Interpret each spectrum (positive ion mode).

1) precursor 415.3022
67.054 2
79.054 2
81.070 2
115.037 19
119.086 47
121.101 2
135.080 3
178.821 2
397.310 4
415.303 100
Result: Small ions: 135.080 C9H11O+, 119.086 C9H11+. Retention 7.7 min.

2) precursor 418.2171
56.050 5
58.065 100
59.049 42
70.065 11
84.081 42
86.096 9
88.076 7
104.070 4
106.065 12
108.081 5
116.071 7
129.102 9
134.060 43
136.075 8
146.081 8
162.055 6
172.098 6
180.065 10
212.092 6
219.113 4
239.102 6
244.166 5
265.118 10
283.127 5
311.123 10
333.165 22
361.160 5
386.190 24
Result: Precursor loses CH4O to 386.190. Small ions: 146.081 C6H12NO3+, 136.075 C8H10NO+, 129.102 C6H13N2O+, 116.071 C5H10NO2+, 108.081 C7H10N+, 106.065 C7H8N+, 88.076 C4H10NO+, 86.096 C5H12N+, 84.081 C5H10N+, 70.065 C4H8N+, 59.049 C3H7O+, 58.065 C3H8N+. Retention 1.1 min.

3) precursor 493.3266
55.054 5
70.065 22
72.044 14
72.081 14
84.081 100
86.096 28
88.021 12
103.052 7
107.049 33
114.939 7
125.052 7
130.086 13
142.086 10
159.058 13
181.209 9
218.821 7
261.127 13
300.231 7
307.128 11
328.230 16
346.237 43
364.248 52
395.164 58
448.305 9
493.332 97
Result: Small ions: 142.086 C7H12NO2+, 107.049 C7H7O+, 86.096 C5H12N+, 84.081 C5H10N+, 72.081 C4H10N+, 72.044 C3H6NO+, 70.065 C4H8N+, 55.054 C4H7+. Retention 4.4 min.

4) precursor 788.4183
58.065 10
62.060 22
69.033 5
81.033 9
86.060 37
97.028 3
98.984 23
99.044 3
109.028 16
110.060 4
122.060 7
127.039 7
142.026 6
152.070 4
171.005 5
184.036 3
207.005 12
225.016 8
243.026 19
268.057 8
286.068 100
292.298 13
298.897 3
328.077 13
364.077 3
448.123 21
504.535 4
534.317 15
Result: Small ions: 127.039 C6H7O3+, 122.060 C7H8NO+, 109.028 C6H5O2+, 86.060 C4H8NO+, 81.033 C5H5O+, 69.033 C4H5O+, 62.060 C2H8NO+, 58.065 C3H8N+. Retention 7.3 min.

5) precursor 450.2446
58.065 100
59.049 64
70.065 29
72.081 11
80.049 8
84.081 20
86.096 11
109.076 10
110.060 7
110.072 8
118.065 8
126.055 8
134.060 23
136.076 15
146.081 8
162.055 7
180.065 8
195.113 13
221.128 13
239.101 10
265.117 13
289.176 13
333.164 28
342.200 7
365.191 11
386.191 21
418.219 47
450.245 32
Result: Precursor loses CH4O to 418.219. Small ions: 146.081 C6H12NO3+, 136.076 C8H10NO+, 126.055 C6H8NO2+, 118.065 C8H8N+, 110.072 C5H8N3+, 110.060 C6H8NO+, 109.076 C6H9N2+, 86.096 C5H12N+, 84.081 C5H10N+, 80.049 C5H6N+, 72.081 C4H10N+, 70.065 C4H8N+, 59.049 C3H7O+, 58.065 C3H8N+. Ranked ion formulas (unconfirmed): C19H36N3O9+ (89% of fragment height). Retention 3.3 min.

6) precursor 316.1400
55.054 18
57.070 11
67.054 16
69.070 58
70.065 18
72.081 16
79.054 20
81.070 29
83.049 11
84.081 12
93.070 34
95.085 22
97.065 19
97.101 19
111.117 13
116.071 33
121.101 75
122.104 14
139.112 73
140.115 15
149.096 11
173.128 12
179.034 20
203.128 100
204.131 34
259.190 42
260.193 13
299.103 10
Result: Small ions: 173.128 C8H17N2O2+, 149.096 C10H13O+, 139.112 C9H15O+, 121.101 C9H13+, 116.071 C5H10NO2+, 111.117 C8H15+, 97.101 C7H13+, 97.065 C6H9O+, 95.085 C7H11+, 93.070 C7H9+, 84.081 C5H10N+, 83.049 C5H7O+, 81.070 C6H9+, 79.054 C6H7+, 72.081 C4H10N+, 70.065 C4H8N+, 69.070 C5H9+, 67.054 C5H7+, 57.070 C4H9+, 55.054 C4H7+. Ranked ion formulas (unconfirmed): C14H22NO7+ (78% of fragment height). Retention 3.0 min.

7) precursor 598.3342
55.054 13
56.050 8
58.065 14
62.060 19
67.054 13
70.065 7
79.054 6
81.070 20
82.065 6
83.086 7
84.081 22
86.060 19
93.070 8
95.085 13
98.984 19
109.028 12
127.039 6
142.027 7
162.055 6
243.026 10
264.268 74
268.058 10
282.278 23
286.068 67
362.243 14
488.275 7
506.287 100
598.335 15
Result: Small ions: 127.039 C6H7O3+, 109.028 C6H5O2+, 95.085 C7H11+, 93.070 C7H9+, 86.060 C4H8NO+, 84.081 C5H10N+, 83.086 C6H11+, 82.065 C5H8N+, 81.070 C6H9+, 79.054 C6H7+, 70.065 C4H8N+, 67.054 C5H7+, 62.060 C2H8NO+, 58.065 C3H8N+, 56.050 C3H6N+, 55.054 C4H7+. Ranked ion formulas (unconfirmed): C25H54NNaO11P+ (100% of fragment height); C27H53NO11P+ (96% of fragment height); C32H49NNaO8+ (100% of fragment height). Retention 7.1 min.

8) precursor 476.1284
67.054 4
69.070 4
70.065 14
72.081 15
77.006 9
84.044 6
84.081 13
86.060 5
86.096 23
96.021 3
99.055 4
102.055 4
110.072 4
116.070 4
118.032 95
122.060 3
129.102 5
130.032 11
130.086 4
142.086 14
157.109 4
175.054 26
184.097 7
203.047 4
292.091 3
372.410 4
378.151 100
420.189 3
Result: Precursor loses H3PO4 to 378.151. Small ions: 142.086 C7H12NO2+, 86.096 C5H12N+, 86.060 C4H8NO+, 84.081 C5H10N+, 84.044 C4H6NO+, 72.081 C4H10N+, 70.065 C4H8N+. Retention 3.5 min.

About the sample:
Source: Mus musculus
MS platform: Q Exactive
Material: feces
Genotype: Baat knockout
Extract: 70% methanol
Dataset: BAAT knockout mouse metabolome
